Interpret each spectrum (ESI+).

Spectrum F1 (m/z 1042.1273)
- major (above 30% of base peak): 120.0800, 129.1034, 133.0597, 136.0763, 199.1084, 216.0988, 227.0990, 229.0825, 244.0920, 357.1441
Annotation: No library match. Formula: undetermined. Fragments with one fitting formula: 136.0763 C8H10NO+. Retention time: 7.1 min.

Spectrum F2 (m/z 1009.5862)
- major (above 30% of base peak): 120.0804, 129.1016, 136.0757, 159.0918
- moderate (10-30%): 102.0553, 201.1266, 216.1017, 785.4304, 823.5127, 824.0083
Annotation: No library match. Formula: undetermined. Fragments with one fitting formula: 120.0804 C8H10N+, 102.0553 C4H8NO2+. Retention time: 7.1 min.

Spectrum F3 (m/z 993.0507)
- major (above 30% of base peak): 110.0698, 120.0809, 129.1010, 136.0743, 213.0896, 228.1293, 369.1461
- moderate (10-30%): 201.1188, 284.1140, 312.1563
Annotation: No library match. Formula: undetermined. Fragments with one fitting formula: 120.0809 C8H10N+. Retention time: 7.2 min.

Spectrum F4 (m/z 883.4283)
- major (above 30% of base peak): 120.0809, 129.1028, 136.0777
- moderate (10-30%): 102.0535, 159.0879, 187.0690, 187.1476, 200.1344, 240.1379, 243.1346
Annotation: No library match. Formula: undetermined. Fragments with one fitting formula: 129.1028 C6H13N2O+, 120.0809 C8H10N+, 102.0535 C4H8NO2+. Retention time: 7.3 min.

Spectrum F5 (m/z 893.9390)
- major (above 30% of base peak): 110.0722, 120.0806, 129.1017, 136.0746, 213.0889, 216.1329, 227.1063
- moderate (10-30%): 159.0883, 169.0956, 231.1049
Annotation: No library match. Formula: undetermined. Fragments with one fitting formula: 120.0806 C8H10N+. Retention time: 7.4 min.

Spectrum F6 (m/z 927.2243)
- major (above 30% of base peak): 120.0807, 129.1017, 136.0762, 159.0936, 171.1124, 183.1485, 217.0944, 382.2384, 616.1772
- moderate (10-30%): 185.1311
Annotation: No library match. Formula: undetermined. Fragments with one fitting formula: 136.0762 C8H10NO+, 120.0807 C8H10N+. Retention time: 7.6 min.

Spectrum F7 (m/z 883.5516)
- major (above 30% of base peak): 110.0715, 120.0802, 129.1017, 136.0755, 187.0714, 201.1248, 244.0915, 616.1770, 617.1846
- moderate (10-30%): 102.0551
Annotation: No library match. Formula: undetermined. Fragments with one fitting formula: 120.0802 C8H10N+, 102.0551 C4H8NO2+. Retention time: 7.6 min.

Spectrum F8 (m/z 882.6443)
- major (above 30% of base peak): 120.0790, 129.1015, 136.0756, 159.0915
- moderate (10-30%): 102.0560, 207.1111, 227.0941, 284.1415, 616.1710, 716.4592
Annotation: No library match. Formula: undetermined. Fragments with one fitting formula: 102.0560 C4H8NO2+. Retention time: 7.6 min.

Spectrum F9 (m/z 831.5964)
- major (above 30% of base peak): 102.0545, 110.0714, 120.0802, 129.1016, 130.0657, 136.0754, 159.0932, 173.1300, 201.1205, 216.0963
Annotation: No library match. Formula: undetermined. Fragments with one fitting formula: 130.0657 C9H8N+, 120.0802 C8H10N+, 102.0545 C4H8NO2+. Retention time: 7.7 min.

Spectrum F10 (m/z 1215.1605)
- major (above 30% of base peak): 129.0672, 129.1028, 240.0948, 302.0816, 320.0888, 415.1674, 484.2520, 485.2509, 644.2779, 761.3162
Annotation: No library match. Formula: undetermined. Fragments with one fitting formula: 129.1028 C6H13N2O+. Retention time: 7.7 min.

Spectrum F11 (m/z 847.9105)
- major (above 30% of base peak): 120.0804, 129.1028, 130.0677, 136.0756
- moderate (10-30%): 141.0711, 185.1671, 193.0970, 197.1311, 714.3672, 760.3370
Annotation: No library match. Formula: undetermined. Fragments with one fitting formula: 129.1028 C6H13N2O+, 120.0804 C8H10N+. Retention time: 7.8 min.

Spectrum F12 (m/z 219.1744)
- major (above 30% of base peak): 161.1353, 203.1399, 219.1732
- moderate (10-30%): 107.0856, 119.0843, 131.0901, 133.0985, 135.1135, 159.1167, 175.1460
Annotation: Best ion formula, uncertain: C15H23O+. Much of the strong signal is not assigned to this ion. Retention time: 7.9 min.

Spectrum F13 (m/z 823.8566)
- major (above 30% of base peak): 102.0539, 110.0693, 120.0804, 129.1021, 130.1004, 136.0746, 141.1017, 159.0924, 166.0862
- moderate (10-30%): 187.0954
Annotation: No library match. Formula: undetermined. Fragments with one fitting formula: 120.0804 C8H10N+, 102.0539 C4H8NO2+. Retention time: 8.1 min.

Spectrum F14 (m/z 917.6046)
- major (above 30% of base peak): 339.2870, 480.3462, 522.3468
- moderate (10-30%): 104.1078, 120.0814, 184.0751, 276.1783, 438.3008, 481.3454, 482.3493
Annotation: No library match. Formula: undetermined. Fragments with one fitting formula: 120.0814 C8H10N+, 104.1078 C5H14NO+. Retention time: 9.0 min.

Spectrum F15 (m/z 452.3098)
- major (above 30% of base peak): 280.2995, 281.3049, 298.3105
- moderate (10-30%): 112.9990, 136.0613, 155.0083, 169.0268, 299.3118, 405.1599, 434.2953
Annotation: Composition C22H47NO6P+; not identified further. A better scan would help confirm this. Retention time: 9.2 min.

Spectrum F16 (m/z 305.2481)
- major (above 30% of base peak): 105.0716, 107.0845 [C8H11+], 109.1009 [C8H13+], 119.0849 [C9H11+], 121.0126, 121.0999 [C9H13+], 133.1015 [C10H13+], 137.0072, 153.0029, 161.1326 [C12H17+]
Annotation: Composition C20H33O2+; not identified further. Confidence 0.99. Retention time: 9.6 min.

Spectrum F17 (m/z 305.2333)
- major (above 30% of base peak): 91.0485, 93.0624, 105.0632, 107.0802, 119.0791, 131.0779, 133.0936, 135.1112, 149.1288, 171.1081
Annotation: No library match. Formula: undetermined. Retention time: 9.6 min.

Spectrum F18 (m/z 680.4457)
- major (above 30% of base peak): 184.0739
- moderate (10-30%): 129.0952, 185.0761
- minor (below 10%): 120.0818 [C8H10N+], 144.0808 [C10H10N+], 156.1038, 270.1127 [C16H16NO3+], 321.0468, 327.2488, 469.2519 [C21H42O9P+]
Annotation: A weak lead: PS 28:0, C34H66NO10P, [M+H]+. Confidence 0.61. Retention time: 10.5 min.

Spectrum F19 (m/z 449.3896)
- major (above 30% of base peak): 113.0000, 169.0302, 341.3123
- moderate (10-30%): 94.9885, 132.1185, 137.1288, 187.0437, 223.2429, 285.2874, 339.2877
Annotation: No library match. Formula: undetermined. Retention time: 11.3 min.

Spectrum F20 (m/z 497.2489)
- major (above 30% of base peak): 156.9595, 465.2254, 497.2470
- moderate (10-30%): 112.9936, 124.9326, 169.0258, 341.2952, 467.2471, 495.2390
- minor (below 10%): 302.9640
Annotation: Best ion formula, uncertain: C27H38NaO7+. Retention time: 11.6 min.

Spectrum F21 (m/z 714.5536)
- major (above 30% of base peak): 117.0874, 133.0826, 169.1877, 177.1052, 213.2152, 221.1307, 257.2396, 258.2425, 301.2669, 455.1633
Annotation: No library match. Formula: undetermined. Retention time: 11.6 min.

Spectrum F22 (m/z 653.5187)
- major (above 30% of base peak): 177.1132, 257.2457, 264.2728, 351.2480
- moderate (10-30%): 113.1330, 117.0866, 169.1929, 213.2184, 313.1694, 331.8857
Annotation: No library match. Formula: undetermined. Fragments with one fitting formula: 113.1330 C8H17+. Retention time: 11.7 min.

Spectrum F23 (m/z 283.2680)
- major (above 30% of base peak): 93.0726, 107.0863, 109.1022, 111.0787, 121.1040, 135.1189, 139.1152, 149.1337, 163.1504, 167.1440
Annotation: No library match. Formula: undetermined. Retention time: 11.8 min.

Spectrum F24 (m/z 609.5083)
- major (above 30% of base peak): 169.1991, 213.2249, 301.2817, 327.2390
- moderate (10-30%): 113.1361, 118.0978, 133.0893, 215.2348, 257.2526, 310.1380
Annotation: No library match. Formula: undetermined. Fragments with one fitting formula: 118.0978 C4H12N3O+. Retention time: 11.9 min.

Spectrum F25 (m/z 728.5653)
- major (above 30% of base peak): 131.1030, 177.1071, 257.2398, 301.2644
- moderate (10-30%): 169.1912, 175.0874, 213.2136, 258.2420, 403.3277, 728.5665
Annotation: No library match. Formula: undetermined. Retention time: 12.0 min.

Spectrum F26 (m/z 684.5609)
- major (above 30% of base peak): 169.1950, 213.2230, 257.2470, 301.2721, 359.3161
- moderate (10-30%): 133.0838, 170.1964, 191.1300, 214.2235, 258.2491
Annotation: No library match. Formula: undetermined. Fragments with one fitting formula: 169.1950 C12H25+. Retention time: 12.2 min.

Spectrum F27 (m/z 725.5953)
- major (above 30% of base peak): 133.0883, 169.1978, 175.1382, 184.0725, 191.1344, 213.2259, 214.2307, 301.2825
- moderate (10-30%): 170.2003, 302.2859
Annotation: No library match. Formula: undetermined. Retention time: 12.5 min.

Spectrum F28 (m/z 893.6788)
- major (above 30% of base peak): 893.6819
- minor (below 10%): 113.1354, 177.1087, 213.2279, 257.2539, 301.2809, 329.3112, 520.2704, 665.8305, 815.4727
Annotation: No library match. Formula: undetermined. Retention time: 12.5 min.

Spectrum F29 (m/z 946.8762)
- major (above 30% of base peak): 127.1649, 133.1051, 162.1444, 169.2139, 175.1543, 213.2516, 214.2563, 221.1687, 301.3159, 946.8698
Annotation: Best ion formula, uncertain: C60H116NO6+. Much of the strong signal is not assigned to this ion. Retention time: 12.8 min.

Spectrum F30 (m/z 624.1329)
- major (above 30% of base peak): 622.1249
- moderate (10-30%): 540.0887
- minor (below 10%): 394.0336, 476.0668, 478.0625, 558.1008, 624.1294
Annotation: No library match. Tentative formulas, best first: C27H30NO14S+ 0.12. Retention time: 12.8 min.

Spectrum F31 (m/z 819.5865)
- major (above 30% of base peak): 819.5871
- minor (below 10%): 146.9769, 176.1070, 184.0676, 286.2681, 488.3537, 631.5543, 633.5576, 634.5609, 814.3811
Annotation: Best ion formula, uncertain: C44H85NO10P+. The selected precursor is its M+1 isotope peak. Retention time: 13.0 min.

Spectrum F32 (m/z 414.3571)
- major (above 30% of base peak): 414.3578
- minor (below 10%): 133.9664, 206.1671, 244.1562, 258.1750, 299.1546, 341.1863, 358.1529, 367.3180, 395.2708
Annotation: Best ion formula, uncertain: C24H48NO4+. Retention time: 14.4 min.

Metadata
Source: Homo sapiens
Acquired on: maXis
Method: aqueous extract, maXis
Material: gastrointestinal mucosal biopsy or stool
Study: Human dataset
Tags: Human, Gastrointestinal tract
MassIVE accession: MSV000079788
